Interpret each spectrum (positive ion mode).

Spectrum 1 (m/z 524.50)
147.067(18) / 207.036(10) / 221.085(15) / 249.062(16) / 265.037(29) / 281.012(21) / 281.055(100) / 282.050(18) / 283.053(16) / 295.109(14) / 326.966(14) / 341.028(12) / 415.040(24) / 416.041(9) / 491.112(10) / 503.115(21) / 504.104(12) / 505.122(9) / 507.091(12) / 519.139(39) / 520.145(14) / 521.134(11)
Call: Reads as siloxane background ion. RT 378 s.

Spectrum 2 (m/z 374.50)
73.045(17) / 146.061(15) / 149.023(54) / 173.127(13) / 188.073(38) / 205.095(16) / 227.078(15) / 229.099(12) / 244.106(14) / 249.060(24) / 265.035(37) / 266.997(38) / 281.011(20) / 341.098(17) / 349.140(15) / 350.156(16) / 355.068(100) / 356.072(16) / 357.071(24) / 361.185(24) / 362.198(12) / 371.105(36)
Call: Reads as siloxane background ion. This scan alone may not settle the call. RT 379 s.

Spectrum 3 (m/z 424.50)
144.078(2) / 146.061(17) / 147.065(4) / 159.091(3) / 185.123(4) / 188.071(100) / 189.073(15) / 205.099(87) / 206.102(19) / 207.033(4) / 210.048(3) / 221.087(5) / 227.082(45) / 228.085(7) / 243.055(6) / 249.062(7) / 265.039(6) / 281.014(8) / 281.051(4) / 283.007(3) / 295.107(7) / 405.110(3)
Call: Reads as siloxane background ion. This scan alone may not settle the call. RT 383 s.

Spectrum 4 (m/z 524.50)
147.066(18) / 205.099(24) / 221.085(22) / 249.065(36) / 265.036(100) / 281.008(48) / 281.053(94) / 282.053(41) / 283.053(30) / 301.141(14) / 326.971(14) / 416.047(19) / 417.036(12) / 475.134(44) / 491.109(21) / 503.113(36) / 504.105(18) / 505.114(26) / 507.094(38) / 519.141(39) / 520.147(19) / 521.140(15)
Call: Reads as siloxane background ion. This scan alone may not settle the call. RT 383 s.

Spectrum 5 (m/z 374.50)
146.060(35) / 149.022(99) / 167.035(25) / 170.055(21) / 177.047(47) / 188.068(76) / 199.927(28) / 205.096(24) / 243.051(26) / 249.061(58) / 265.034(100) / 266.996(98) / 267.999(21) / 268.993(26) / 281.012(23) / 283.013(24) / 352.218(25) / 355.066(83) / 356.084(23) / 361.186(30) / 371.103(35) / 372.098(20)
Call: Reads as siloxane background ion. This scan alone may not settle the call. RT 383 s.

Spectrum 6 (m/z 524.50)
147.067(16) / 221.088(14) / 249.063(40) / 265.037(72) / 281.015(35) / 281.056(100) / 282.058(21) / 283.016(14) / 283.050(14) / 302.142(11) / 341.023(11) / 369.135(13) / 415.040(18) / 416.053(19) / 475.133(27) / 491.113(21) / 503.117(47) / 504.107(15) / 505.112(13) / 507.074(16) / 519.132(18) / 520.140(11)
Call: Reads as siloxane background ion. This scan alone may not settle the call. RT 383 s.

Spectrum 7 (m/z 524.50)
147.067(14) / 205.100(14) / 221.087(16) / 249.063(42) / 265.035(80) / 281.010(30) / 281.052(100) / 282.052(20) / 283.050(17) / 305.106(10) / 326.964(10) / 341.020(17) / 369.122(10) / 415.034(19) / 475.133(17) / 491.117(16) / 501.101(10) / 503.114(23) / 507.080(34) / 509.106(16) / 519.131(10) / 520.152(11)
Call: Reads as siloxane background ion. This scan alone may not settle the call. RT 381 s.

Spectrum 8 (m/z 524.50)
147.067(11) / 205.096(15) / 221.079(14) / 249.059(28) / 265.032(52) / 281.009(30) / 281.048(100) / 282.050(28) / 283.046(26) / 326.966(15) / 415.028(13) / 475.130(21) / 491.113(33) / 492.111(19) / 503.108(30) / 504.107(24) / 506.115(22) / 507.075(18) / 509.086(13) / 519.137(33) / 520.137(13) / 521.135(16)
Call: Reads as siloxane background ion. This scan alone may not settle the call. RT 380 s.

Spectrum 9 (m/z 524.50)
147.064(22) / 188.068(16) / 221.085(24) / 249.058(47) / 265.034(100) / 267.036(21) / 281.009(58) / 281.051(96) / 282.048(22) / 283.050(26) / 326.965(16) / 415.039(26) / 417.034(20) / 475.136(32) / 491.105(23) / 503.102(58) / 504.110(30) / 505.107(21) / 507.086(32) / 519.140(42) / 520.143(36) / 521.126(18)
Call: Reads as siloxane background ion. This scan alone may not settle the call. RT 381 s.

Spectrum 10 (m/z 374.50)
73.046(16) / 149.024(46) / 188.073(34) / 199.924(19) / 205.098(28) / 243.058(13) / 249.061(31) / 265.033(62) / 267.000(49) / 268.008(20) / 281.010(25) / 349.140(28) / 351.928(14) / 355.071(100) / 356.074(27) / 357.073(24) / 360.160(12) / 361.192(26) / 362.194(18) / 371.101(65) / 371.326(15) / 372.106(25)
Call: Reads as siloxane background ion. This scan alone may not settle the call. RT 384 s.

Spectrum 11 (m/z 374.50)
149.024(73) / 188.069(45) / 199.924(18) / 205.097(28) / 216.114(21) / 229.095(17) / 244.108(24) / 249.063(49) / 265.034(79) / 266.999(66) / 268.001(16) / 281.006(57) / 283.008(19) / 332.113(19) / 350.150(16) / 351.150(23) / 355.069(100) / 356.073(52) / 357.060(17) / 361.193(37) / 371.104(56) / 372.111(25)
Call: Reads as siloxane background ion. This scan alone may not settle the call. RT 382 s.

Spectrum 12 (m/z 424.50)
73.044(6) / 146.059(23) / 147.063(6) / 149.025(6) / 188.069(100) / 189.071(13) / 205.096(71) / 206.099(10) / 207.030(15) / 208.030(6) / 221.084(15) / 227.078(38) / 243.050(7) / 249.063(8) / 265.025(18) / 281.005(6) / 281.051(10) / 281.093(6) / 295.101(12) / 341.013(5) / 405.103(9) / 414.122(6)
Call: Reads as siloxane background ion. This scan alone may not settle the call. RT 378 s.

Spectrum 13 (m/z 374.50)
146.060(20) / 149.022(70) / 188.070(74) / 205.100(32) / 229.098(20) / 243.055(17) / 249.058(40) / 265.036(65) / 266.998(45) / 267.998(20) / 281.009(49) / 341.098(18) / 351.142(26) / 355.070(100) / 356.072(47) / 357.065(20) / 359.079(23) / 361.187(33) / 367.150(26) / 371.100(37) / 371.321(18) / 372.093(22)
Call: Reads as siloxane background ion. This scan alone may not settle the call. RT 383 s.

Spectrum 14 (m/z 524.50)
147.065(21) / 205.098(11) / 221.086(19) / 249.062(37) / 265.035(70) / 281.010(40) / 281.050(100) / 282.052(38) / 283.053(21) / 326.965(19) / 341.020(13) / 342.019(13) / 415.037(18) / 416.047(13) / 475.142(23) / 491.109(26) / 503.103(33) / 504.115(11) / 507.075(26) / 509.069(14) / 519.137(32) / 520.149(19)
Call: Reads as siloxane background ion. This scan alone may not settle the call. RT 379 s.

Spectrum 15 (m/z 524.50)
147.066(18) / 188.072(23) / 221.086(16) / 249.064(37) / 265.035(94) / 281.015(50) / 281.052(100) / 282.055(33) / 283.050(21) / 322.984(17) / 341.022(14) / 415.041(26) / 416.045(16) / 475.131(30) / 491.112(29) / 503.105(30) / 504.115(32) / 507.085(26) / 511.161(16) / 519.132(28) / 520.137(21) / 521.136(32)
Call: Reads as siloxane background ion. This scan alone may not settle the call. RT 382 s.

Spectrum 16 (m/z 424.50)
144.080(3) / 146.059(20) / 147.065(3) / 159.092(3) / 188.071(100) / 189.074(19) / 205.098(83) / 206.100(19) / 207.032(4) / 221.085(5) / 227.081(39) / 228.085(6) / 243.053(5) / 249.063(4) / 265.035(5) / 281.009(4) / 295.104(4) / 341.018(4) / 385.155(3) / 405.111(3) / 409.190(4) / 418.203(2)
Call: Reads as siloxane background ion. This scan alone may not settle the call. RT 381 s.

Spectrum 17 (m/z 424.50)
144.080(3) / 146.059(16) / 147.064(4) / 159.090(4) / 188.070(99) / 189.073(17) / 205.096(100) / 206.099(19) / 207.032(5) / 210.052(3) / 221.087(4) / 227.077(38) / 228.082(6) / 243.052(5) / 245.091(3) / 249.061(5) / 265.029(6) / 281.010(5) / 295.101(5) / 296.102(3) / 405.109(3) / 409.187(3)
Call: Reads as siloxane background ion. This scan alone may not settle the call. RT 383 s.

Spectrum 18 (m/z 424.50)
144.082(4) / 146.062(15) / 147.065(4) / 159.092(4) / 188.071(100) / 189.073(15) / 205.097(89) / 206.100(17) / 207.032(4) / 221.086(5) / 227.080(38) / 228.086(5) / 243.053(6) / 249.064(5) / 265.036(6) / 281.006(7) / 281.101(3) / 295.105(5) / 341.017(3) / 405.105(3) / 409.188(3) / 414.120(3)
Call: Reads as siloxane background ion. This scan alone may not settle the call. RT 379 s.

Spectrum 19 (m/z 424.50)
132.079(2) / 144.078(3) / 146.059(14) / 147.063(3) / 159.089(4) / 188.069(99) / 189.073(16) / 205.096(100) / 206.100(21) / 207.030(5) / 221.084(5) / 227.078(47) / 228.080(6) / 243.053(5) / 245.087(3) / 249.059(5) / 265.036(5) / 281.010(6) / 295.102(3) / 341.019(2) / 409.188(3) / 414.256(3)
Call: Reads as siloxane background ion. This scan alone may not settle the call. RT 382 s.

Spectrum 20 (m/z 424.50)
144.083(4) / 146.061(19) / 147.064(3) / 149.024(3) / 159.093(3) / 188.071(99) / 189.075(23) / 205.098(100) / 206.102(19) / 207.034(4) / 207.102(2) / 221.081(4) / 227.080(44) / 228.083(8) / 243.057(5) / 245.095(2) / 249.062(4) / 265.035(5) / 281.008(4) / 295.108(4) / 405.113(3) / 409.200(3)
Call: Reads as siloxane background ion. This scan alone may not settle the call. RT 380 s.

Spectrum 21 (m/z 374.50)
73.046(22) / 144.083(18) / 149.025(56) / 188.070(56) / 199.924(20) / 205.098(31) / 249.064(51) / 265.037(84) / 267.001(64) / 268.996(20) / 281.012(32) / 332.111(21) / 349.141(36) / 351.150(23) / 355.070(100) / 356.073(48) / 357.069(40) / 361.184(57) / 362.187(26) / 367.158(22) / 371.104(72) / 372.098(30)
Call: Reads as siloxane background ion. This scan alone may not settle the call. RT 381 s.

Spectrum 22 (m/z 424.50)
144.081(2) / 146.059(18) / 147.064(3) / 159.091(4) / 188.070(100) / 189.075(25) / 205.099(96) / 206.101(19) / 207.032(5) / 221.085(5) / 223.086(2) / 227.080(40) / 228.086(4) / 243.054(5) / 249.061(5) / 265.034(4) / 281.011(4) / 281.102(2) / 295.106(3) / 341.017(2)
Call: Reads as siloxane background ion. This scan alone may not settle the call. RT 380 s.

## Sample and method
Sample origin: Homo sapiens
MS platform: TripleTOF 5600+
Material: serum
Method: SWATH positive mode
Clinical group: NASH without carcinoma
Project: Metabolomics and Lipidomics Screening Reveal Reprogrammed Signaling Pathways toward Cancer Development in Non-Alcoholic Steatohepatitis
Keywords: NASH, HCC, Cancer, Metabolomics
